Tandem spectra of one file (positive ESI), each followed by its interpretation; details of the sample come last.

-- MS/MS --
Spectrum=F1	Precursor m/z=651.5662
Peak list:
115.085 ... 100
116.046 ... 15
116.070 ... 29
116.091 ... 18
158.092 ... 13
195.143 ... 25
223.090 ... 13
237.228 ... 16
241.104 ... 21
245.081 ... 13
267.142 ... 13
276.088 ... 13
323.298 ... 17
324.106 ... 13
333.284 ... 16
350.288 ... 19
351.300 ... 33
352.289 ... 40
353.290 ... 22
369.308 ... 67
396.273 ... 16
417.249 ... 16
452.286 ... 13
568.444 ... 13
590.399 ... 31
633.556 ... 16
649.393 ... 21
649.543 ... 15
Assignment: Tentative composition C39H75N2O5+. Estimated probability 0.54. tR 8.1 min.
Annotated peaks: m/z 633.556 C39H73N2O4+; m/z 396.273 C22H38NO5+; m/z 369.308 C21H41N2O3+; m/z 351.300 C21H39N2O2+; m/z 350.288 C18H40NO5+; m/z 116.070 C5H10NO2+; m/z 115.085 C5H11N2O+

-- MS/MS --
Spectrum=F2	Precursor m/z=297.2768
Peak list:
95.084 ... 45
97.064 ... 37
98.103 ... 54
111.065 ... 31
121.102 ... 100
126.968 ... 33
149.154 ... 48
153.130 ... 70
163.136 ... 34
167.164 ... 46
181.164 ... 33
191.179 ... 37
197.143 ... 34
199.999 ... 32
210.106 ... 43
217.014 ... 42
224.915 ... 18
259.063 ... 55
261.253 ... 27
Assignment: Tentative composition C19H37O2+. This scan alone may not settle the call. Much of the strong signal is not assigned to this ion. tR 8.2 min.

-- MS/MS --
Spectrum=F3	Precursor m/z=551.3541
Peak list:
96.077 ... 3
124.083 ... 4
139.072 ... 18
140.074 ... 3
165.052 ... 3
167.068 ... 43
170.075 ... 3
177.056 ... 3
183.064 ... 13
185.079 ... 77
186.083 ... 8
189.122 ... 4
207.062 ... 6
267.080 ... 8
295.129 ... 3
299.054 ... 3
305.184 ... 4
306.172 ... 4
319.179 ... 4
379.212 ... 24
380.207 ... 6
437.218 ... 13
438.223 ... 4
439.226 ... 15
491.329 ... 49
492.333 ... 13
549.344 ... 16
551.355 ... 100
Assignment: Ion C29H52NaO8+, likely [M+Na]+ of C29H52O8; structure open. Estimated probability 0.83. tR 8.2 min.
Annotated peaks: m/z 551.355 C29H52NaO8+ (precursor); m/z 491.329 C27H48NaO6+; m/z 439.226 C21H36NaO8+; m/z 207.062 C9H12NaO4+; m/z 185.079 C7H14NaO4+; m/z 167.068 C7H12NaO3+; m/z 165.052 C7H10NaO3+; m/z 139.072 C6H12NaO2+

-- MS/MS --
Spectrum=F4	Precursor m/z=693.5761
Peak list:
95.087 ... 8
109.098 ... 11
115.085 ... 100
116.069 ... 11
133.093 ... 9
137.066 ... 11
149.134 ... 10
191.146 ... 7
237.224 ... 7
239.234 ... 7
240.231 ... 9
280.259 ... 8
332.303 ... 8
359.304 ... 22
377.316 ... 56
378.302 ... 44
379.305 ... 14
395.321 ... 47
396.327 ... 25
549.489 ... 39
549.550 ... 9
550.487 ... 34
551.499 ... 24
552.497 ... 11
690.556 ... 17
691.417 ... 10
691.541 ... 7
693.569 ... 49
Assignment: By mass alone: 116.069 C5H10NO2+, 115.085 C5H11N2O+. Formula: undetermined. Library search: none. tR 8.2 min.

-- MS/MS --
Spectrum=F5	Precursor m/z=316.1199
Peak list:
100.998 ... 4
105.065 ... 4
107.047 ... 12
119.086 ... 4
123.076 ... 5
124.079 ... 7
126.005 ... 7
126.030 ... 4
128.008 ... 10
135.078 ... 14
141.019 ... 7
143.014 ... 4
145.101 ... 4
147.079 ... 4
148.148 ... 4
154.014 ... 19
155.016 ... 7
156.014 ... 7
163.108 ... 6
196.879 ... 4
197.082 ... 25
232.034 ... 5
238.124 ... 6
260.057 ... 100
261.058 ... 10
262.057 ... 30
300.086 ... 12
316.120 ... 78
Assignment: Tentatively Bumetrizole, Cc1cc(-n2nc3ccc(Cl)cc3n2)c(O)c(C(C)(C)C)c1 (C17H18ClN3O, [M+H]+). This scan alone may not settle the call. Estimated probability 0.57. tR 8.2 min.
Annotated peaks: m/z 316.120 C17H19ClN3O+ (precursor); m/z 260.057 C13H11ClN3O+; m/z 238.124 C16H16NO+; m/z 197.082 C10H14ClN2+
Possible structures for C17H18ClN3O [M+H]+ (probability): Bumetrizole, Cc1cc(-n2nc3ccc(Cl)cc3n2)c(O)c(C(C)(C)C)c1: 0.57; something else: 0.43

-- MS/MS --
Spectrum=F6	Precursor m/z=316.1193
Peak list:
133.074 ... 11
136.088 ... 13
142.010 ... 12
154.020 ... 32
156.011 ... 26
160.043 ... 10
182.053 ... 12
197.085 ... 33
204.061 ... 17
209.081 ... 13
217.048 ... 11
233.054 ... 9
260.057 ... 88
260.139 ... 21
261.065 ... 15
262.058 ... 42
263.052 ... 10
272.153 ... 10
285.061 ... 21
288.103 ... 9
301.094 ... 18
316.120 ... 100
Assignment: Tentatively Bumetrizole, Cc1cc(-n2nc3ccc(Cl)cc3n2)c(O)c(C(C)(C)C)c1 (C17H18ClN3O, [M+H]+). tR 8.3 min.

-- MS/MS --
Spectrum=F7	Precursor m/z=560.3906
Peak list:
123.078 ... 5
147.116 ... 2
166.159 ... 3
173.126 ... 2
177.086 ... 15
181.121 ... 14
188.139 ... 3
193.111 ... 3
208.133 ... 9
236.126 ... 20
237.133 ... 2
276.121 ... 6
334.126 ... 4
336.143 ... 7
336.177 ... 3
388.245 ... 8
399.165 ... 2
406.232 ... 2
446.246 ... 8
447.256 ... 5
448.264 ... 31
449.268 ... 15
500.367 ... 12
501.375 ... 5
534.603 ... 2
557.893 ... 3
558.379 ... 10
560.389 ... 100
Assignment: Ion C31H55NNaO6+, likely [M+Na]+ of C31H55NO6; structure open. This scan alone may not settle the call. Estimated probability 0.78. tR 8.3 min.
Annotated peaks: m/z 560.389 C31H55NNaO6+ (precursor); m/z 500.367 C29H51NNaO4+; m/z 448.264 C23H39NNaO6+; m/z 388.245 C21H35NNaO4+; m/z 336.143 C15H23NNaO6+; m/z 334.126 C15H21NNaO6+; m/z 237.133 C10H21O6+; m/z 208.133 C12H18NO2+; m/z 188.139 C11H19NNa+; m/z 166.159 C11H20N+; m/z 147.116 C11H15+; m/z 123.078 C6H12NaO+

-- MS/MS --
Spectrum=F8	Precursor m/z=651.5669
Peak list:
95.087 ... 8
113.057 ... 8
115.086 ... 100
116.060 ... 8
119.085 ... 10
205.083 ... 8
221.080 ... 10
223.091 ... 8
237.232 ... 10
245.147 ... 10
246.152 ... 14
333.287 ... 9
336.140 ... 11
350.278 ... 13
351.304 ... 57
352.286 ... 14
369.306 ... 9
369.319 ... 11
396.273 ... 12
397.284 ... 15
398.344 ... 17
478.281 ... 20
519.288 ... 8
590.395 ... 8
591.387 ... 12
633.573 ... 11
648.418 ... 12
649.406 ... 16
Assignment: By mass alone: 119.085 C9H11+, 115.086 C5H11N2O+. Formula: undetermined. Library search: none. tR 8.3 min.

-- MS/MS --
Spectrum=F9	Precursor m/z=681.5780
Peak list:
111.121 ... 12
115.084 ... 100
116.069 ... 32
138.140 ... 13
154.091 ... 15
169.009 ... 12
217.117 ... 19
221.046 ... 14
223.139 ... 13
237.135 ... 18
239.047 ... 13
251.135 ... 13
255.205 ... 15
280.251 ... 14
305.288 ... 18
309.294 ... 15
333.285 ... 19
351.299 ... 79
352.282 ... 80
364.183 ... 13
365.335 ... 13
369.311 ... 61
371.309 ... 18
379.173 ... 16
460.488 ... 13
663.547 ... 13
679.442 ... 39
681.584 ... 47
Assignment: Tentative composition C40H77N2O6+. tR 8.3 min.

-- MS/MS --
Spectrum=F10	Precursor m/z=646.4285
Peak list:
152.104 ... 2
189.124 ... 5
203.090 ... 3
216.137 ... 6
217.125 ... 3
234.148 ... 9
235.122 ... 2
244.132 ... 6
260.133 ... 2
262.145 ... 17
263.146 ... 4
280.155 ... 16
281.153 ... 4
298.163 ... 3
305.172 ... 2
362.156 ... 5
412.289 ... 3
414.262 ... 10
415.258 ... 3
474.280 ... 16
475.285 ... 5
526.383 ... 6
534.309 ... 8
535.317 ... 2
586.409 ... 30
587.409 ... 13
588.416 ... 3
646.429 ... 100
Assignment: Tentative composition C35H61NNaO8+. Estimated probability 0.69. tR 8.4 min.
Annotated peaks: m/z 646.429 C35H61NNaO8+ (precursor); m/z 474.280 C25H41NNaO6+; m/z 414.262 C23H37NNaO4+; m/z 412.289 C19H42NO8+; m/z 362.156 C17H25NNaO6+; m/z 280.155 C15H22NO4+; m/z 262.145 C15H20NO3+; m/z 216.137 C14H18NO+; m/z 189.124 C11H18NaO+; m/z 152.104 C7H15NNaO+

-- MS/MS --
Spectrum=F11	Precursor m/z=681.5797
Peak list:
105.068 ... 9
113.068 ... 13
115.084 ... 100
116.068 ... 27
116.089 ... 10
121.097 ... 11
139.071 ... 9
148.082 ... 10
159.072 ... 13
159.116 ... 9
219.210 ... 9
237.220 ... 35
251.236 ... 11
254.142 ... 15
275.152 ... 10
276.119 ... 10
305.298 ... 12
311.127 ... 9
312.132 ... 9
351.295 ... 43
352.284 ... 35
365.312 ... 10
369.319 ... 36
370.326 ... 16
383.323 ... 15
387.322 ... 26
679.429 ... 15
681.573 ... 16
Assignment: Tentative composition C40H77N2O6+. This scan alone may not settle the call. tR 8.4 min.

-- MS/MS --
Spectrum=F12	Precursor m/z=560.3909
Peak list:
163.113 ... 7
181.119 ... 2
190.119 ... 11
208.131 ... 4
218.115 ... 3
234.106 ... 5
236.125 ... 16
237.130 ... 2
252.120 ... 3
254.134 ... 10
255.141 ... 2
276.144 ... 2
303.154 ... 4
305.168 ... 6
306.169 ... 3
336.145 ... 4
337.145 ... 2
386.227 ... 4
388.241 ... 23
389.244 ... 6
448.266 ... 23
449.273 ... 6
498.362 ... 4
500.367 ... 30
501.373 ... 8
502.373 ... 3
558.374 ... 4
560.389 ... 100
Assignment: Ion C31H55NNaO6+, likely [M+Na]+ of C31H55NO6; structure open. Estimated probability 0.83. tR 8.4 min.
Annotated peaks: m/z 560.389 C31H55NNaO6+ (precursor); m/z 500.367 C29H51NNaO4+; m/z 448.266 C23H39NNaO6+; m/z 386.227 C21H33NNaO4+; m/z 303.154 C16H24NaO4+; m/z 276.144 C12H22NO6+; m/z 254.134 C11H21NNaO4+; m/z 236.125 C11H19NNaO3+; m/z 218.115 C11H17NNaO2+; m/z 190.119 C10H17NNaO+; m/z 181.119 C9H18NaO2+; m/z 163.113 C11H15O+

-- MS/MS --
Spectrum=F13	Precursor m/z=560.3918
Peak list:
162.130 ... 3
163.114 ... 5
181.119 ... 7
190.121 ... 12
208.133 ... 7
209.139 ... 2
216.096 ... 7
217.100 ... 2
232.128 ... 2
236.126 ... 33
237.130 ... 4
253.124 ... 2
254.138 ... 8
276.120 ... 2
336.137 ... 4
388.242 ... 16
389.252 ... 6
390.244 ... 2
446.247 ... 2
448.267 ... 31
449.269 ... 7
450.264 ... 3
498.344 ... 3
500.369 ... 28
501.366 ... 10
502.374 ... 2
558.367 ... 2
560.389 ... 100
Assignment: Ion C31H55NNaO6+, likely [M+Na]+ of C31H55NO6; structure open. Estimated probability 0.80. tR 8.4 min.
Annotated peaks: m/z 560.389 C31H55NNaO6+ (precursor); m/z 500.369 C29H51NNaO4+; m/z 448.267 C23H39NNaO6+; m/z 446.247 C23H37NNaO6+; m/z 388.242 C21H35NNaO4+; m/z 276.120 C13H19NNaO4+; m/z 253.124 C17H17O2+; m/z 232.128 C12H19NNaO2+; m/z 208.133 C12H18NO2+; m/z 181.119 C9H18NaO2+

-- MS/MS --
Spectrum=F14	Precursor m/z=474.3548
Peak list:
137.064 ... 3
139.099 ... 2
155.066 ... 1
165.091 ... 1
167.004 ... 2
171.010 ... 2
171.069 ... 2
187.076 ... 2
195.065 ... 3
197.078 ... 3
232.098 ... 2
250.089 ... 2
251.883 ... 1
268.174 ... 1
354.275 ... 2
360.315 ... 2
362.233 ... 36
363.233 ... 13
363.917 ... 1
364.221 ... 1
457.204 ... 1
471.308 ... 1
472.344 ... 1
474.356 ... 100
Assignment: Tentative composition C29H48NO4+. This scan alone may not settle the call. Estimated probability 0.81. tR 8.4 min.
Annotated peaks: m/z 474.356 C29H48NO4+ (precursor); m/z 362.233 C21H32NO4+; m/z 232.098 C13H14NO3+; m/z 195.065 C10H11O4+; m/z 187.076 C12H11O2+

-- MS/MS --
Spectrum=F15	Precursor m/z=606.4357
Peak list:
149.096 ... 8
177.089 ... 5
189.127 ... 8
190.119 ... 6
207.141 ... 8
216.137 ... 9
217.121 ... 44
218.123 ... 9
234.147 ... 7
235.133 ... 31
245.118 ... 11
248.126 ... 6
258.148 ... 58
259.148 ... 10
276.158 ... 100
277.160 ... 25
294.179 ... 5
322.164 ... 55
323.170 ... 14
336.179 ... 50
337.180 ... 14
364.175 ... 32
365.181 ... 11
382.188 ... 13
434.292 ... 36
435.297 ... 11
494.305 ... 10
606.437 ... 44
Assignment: Tentative formulas, best first: C35H60NO7+ (score 0.59, explains 87%). If C35H60NO7+: fragment formulas: 434.292 C25H40NO5+, 382.188 C19H28NO7+, 364.175 C19H26NO6+, 336.179 C18H26NO5+, 322.164 C17H24NO5+, 276.158 C16H22NO3+, 259.148 C20H19+, 258.148 C16H20NO2+, 248.126 C14H18NO3+, 245.118 C15H17O3+, 235.133 C14H19O3+, 234.147 C14H20NO2+, 217.121 C14H17O2+, 216.137 C14H18NO+, 189.127 C13H17O+, 149.096 C10H13O+. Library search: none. tR 8.6 min.

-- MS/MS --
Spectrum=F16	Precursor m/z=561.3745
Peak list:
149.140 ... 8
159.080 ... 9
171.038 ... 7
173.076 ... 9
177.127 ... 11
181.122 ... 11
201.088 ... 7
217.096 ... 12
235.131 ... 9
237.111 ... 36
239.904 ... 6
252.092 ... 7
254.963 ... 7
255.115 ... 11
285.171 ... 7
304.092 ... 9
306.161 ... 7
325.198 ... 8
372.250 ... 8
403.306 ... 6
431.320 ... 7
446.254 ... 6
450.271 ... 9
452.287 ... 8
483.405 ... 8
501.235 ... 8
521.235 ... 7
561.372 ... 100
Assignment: By mass alone: 171.038 C6H7N2O4+, 149.140 C5H17N4O+. Formula: undetermined. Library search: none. tR 8.6 min.

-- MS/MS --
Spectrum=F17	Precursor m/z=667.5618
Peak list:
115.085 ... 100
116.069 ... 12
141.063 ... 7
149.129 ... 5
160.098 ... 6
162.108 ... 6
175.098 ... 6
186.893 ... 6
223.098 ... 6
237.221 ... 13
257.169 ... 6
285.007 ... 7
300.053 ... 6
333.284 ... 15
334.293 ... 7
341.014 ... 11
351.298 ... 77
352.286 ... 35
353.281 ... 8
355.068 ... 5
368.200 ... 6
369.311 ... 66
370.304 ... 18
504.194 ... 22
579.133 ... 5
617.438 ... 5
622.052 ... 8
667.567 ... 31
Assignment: Ion C39H75N2O6+, likely [M+H]+ of C39H74N2O6; structure open. Class: Carboxylic acids and derivatives. This scan alone may not settle the call. Estimated probability 0.78. tR 8.7 min.
Annotated peaks: m/z 667.567 C39H75N2O6+ (precursor); m/z 369.311 C21H41N2O3+; m/z 352.286 C21H38NO3+; m/z 351.298 C21H39N2O2+; m/z 334.293 C18H40NO4+; m/z 237.221 C16H29O+; m/z 149.129 C6H17N2O2+; m/z 115.085 C5H11N2O+

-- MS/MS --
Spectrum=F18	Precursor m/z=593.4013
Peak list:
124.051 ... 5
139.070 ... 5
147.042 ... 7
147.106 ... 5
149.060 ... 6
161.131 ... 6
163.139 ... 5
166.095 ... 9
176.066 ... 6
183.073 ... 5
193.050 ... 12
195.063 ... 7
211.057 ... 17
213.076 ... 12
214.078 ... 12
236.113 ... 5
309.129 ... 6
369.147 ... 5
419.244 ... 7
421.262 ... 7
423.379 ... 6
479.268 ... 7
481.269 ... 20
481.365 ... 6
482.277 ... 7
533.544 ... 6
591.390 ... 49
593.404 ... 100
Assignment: Tentative composition C32H58NaO8+. tR 8.7 min.

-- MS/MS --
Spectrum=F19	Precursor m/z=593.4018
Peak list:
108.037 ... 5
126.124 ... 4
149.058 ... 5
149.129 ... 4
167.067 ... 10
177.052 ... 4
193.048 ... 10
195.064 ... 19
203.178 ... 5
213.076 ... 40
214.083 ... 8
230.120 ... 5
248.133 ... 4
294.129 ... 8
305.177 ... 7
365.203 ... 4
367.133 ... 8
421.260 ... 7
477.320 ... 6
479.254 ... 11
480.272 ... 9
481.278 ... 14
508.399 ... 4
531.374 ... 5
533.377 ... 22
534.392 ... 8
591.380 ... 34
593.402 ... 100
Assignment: Tentatively tris(2-ethylhexyl) 2-acetyloxypropane-1,2,3-tricarboxylate, CCCCC(CC)COC(=O)CC(CC(=O)OCC(CC)CCCC)(OC(C)=O)C(=O)OCC(CC)CCCC (C32H58O8, [M+Na]+). Class: Carboxylic acids and derivatives. Estimated probability 0.54. tR 8.7 min.
Annotated peaks: m/z 593.402 C32H58NaO8+ (precursor); m/z 533.377 C30H54NaO6+; m/z 481.278 C24H42NaO8+; m/z 477.320 C26H46NaO6+; m/z 367.133 C16H24NaO8+; m/z 305.177 C18H25O4+; m/z 213.076 C10H13O5+; m/z 177.052 C8H10NaO3+; m/z 167.067 C7H12NaO3+; m/z 149.058 C9H9O2+
Possible structures for C32H58O8 [M+Na]+ (probability): tris(2-ethylhexyl) 2-acetyloxypropane-1,2,3-tricarboxylate, CCCCC(CC)COC(=O)CC(CC(=O)OCC(CC)CCCC)(OC(C)=O)C(=O)OCC(CC)CCCC: 0.54; CC(=O)OC(CC(=O)OCCCCCC(C)C)(CC(=O)OCCCCCC(C)C)C(=O)OCCCCCC(C)C: 0.06; something else: 0.40

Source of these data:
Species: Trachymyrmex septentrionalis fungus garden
Acquired on: maXis
Run details: extract: DCM:MeOH 2:1; material: fungus garden; method: C18 UHPLC, maXis Q-TOF ESI
Dataset: 20180213 NSF FGA metadata MassIVE
